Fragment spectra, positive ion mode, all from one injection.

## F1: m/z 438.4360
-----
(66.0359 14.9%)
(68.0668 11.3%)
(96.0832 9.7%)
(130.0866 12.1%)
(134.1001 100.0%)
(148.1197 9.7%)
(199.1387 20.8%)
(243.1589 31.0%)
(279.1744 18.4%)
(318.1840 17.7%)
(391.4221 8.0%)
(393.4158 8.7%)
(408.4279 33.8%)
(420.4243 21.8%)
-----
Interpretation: Precursor loses H2O to 420.4243. RT = 295 s

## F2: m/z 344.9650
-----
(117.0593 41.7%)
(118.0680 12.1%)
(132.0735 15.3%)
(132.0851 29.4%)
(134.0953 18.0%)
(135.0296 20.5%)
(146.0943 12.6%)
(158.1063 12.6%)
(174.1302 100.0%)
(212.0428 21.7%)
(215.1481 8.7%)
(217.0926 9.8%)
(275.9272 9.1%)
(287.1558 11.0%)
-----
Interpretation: No confident match or formula. RT = 299 s

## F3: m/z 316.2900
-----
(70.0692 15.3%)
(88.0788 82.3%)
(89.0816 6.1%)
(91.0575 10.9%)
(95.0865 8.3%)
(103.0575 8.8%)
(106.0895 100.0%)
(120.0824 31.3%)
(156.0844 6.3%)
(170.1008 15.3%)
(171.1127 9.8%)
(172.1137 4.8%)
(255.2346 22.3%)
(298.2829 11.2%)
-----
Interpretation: Fragments with one fitting formula: 95.0865 C7H11+. RT = 314 s

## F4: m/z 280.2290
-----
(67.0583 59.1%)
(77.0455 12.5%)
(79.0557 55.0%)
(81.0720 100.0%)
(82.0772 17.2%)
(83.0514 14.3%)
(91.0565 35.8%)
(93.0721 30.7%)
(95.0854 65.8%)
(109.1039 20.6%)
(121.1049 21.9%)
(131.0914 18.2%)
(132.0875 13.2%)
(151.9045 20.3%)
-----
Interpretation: Fragments: 95.0854 C7H11+, 79.0557 C6H7+. The ion is C17H30NO2+. Much of the strong signal is not assigned to this ion. RT = 316 s

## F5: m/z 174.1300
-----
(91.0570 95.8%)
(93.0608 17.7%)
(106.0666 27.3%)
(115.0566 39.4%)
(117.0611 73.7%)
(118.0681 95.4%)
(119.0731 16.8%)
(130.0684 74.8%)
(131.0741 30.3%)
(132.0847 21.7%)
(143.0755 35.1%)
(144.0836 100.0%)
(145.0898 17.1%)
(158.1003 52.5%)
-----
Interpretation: Precursor loses C3H9N to 115.0566, C5H8 to 106.0666. Tentative composition C12H16N+. A better scan would help confirm this. Much of the strong signal is not assigned to this ion. RT = 340 s

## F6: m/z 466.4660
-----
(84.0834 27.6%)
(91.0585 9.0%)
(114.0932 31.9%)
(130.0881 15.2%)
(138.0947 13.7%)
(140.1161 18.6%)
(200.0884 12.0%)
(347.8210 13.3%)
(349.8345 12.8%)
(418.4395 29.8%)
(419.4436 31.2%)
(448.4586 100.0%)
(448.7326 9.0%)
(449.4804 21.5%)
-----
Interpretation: Tentative composition C30H60NO2+. Much of the strong signal is not assigned to this ion. RT = 365 s

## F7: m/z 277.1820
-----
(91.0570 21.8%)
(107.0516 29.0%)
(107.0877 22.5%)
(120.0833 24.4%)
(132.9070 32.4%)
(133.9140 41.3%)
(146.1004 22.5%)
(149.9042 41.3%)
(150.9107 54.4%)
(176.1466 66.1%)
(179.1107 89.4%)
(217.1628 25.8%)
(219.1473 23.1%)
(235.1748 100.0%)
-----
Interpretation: Tentative composition C17H25O3+. Much of the strong signal is not assigned to this ion. RT = 367 s

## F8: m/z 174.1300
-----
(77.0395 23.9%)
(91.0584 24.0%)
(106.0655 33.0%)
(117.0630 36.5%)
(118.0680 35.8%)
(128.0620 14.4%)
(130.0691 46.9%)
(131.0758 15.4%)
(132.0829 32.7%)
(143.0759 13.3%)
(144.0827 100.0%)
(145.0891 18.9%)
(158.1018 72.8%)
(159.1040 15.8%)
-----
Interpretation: Precursor loses C3H6 to 132.0829, C4H8 to 118.0680. Tentative composition C12H16N+. A better scan would help confirm this. Much of the strong signal is not assigned to this ion. RT = 376 s

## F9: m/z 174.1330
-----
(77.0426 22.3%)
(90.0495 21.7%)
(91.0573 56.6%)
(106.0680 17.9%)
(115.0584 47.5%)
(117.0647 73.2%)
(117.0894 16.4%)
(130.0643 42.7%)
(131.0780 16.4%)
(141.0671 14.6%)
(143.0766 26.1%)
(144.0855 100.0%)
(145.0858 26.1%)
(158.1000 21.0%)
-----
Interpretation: Precursor loses C3H9N to 115.0584. RT = 402 s

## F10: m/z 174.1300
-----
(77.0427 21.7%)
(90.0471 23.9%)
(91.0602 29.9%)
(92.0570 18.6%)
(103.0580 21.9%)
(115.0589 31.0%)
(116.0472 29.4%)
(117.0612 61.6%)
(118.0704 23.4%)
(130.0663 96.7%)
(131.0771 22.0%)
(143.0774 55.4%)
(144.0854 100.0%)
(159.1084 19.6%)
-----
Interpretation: Tentative composition C12H16N+. A better scan would help confirm this. Much of the strong signal is not assigned to this ion. RT = 402 s

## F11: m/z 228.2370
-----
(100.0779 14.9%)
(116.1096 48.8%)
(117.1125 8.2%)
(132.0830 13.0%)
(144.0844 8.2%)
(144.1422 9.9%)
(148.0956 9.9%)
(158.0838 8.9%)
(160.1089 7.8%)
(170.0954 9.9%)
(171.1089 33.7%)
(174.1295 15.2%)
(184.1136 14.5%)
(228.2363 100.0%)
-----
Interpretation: Unassigned. RT = 413 s

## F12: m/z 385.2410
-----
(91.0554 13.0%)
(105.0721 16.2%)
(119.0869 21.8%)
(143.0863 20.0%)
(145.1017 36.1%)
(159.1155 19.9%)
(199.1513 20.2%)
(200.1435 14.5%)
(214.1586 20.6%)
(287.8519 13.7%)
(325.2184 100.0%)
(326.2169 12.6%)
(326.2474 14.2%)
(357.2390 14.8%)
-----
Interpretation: Precursor loses C2H4O2 to 325.2184. Main product ions: 325.2184 C22H29O2+, 145.1017 C11H13+, 143.0863 C11H11+, 119.0869 C9H11+, 91.0554 C7H7+. C24H33O4+; most likely C24H32O4 as [M+H]+. No structure assigned. (p = 0.90). RT = 415 s.
Chance of each structure for C24H32O4 [M+H]+: Etynodiol diacetate, C#CC1(OC(C)=O)CCC2C3CCC4=CC(OC(C)=O)CCC4C3CCC21C (47%); C=C1OC(=O)C2C1CC1C3CC=C4CC(OC(C)=O)CCC4(C)C3CCC12C (5%); Scillarenin, CC12CCC(O)C=C1CCC1C2CCC2(C)C(c3ccc(=O)oc3)CCC12O (4%); C=C1OC(=O)C2CC3C4CC=C5CC(OC(C)=O)CCC5(C)C4CCC3(C)C12 (3%); something else (41%)

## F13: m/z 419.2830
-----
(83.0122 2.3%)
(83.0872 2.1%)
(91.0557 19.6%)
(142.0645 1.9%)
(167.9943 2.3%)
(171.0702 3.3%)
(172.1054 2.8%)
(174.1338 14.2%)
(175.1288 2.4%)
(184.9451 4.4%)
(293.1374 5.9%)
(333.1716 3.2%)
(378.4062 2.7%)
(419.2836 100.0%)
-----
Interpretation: Tentative composition C25H39O5+. A better scan would help confirm this. RT = 416 s

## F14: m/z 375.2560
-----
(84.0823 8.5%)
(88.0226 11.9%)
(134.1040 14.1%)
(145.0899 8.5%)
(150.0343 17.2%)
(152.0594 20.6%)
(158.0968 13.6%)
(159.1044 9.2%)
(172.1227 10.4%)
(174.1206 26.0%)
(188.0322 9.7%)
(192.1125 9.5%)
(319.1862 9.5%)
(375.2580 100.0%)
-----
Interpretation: Fragments with one fitting formula: 158.0968 C11H12N+. RT = 418 s

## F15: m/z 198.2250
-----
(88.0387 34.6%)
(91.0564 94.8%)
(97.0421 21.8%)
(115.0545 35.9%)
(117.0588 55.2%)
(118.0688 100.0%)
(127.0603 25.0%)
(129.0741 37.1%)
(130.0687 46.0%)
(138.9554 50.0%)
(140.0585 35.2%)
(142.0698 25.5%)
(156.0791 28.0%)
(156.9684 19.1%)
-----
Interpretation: Unknown. RT = 419 s

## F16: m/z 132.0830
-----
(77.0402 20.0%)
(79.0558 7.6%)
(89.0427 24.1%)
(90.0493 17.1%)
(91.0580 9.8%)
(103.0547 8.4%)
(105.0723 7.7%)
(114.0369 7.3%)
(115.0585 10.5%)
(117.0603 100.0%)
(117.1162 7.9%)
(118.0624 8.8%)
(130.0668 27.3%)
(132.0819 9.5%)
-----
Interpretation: Fragments with one fitting formula: 130.0668 C9H8N+, 103.0547 C8H7+. RT = 439 s

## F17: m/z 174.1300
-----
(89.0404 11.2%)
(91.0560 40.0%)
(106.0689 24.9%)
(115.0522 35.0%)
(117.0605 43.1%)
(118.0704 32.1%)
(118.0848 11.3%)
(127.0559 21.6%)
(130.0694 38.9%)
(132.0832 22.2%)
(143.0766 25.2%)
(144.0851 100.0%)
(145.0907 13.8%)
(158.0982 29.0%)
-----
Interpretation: Precursor loses C3H6 to 132.0832. Fragments with one fitting formula: 158.0982 C11H12N+. RT = 448 s

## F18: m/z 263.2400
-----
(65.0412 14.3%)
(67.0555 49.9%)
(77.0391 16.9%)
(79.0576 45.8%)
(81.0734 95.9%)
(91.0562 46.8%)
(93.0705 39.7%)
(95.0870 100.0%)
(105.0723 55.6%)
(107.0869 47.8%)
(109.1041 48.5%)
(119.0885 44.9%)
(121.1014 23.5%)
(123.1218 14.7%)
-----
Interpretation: Fragments: 107.0869 C8H11+, 95.0870 C7H11+, 93.0705 C7H9+, 67.0555 C5H7+. Tentative composition C18H31O+. Much of the strong signal is not assigned to this ion. RT = 476 s

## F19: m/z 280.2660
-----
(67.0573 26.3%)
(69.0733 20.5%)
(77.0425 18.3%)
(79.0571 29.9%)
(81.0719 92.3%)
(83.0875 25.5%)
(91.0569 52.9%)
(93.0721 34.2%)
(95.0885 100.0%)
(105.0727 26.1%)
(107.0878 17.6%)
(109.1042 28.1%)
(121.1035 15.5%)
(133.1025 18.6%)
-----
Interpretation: The ion is C18H34NO+. A better scan would help confirm this. Much of the strong signal is not assigned to this ion. RT = 477 s

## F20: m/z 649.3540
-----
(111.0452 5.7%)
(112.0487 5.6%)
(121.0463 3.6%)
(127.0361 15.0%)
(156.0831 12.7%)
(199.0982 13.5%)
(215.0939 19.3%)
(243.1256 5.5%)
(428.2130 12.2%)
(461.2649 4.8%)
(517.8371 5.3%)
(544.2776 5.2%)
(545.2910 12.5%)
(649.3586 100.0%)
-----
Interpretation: Fragments with one fitting formula: 111.0452 C6H7O2+. RT = 496 s

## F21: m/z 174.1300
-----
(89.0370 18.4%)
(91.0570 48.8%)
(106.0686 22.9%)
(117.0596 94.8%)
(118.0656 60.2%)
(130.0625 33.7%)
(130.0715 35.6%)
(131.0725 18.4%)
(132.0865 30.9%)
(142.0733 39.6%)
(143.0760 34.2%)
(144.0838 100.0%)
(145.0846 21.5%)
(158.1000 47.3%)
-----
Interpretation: C12H16N+; most likely C12H15N as [M+H]+. No structure assigned. Much of the strong signal is not assigned to this ion. RT = 500 s

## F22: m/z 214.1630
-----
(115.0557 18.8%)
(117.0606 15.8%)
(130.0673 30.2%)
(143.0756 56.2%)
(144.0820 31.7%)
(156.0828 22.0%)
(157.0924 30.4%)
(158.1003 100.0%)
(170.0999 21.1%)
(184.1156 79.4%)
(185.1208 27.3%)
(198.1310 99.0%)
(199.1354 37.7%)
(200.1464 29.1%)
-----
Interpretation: Precursor loses C4H8 to 158.1003. RT = 516 s

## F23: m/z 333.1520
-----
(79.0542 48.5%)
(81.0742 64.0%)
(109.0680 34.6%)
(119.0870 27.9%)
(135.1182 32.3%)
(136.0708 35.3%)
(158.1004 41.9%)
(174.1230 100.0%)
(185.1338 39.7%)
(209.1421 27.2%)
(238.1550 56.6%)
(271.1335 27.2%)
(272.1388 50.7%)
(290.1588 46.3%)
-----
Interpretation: Fragments with one fitting formula: 135.1182 C10H15+, 119.0870 C9H11+, 79.0542 C6H7+. RT = 538 s

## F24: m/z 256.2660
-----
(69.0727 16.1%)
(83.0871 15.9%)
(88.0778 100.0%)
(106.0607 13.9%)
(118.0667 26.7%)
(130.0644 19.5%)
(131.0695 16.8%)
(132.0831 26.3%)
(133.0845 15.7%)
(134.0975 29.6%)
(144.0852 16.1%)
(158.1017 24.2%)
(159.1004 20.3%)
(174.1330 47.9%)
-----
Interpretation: The ion is C16H34NO+. A better scan would help confirm this. Much of the strong signal is not assigned to this ion. RT = 539 s

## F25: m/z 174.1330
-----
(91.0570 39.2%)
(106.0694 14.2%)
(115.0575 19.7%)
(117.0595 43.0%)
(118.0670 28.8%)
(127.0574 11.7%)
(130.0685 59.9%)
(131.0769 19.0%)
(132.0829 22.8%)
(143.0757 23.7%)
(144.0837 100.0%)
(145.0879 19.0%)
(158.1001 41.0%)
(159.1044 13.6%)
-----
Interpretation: Precursor loses C5H8 to 106.0694. RT = 539 s

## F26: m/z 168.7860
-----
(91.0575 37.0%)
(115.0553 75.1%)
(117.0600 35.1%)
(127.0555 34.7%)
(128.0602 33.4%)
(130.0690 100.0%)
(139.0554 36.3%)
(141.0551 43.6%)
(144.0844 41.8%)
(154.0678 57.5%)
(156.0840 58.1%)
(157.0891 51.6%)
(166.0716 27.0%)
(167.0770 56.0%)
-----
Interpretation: No confident match or formula. RT = 556 s

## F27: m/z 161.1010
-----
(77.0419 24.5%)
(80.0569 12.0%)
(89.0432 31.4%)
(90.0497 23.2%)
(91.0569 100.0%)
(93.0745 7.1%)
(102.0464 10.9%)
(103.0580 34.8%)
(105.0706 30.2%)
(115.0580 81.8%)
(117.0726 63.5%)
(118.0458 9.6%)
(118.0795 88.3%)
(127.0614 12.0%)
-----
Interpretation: Precursor loses C2H6O to 115.0580. RT = 558 s

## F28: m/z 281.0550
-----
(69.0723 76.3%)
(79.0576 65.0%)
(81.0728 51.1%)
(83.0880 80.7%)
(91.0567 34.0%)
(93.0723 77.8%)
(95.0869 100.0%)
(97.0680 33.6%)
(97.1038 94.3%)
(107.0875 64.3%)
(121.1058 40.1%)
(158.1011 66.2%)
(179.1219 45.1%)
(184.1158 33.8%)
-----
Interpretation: Unassigned. RT = 563 s

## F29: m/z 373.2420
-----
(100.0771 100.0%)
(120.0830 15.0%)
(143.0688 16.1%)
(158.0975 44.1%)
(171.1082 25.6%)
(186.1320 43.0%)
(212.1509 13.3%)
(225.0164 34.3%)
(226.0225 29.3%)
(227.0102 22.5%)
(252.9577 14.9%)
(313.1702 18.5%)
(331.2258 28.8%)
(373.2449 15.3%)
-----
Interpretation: Fragments with one fitting formula: 158.0975 C11H12N+, 100.0771 C5H10NO+. RT = 565 s

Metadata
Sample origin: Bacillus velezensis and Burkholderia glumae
MS platform: Xevo G2 Q-Tof
Preparation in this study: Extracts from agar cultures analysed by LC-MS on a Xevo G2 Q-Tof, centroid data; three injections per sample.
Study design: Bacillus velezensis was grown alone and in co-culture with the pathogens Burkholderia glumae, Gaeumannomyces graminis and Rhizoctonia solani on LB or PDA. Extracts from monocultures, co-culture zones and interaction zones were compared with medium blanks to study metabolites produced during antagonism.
Sample: setting: co-culture zone, pathogen side; treatment: co-culture with B. glumae
Title: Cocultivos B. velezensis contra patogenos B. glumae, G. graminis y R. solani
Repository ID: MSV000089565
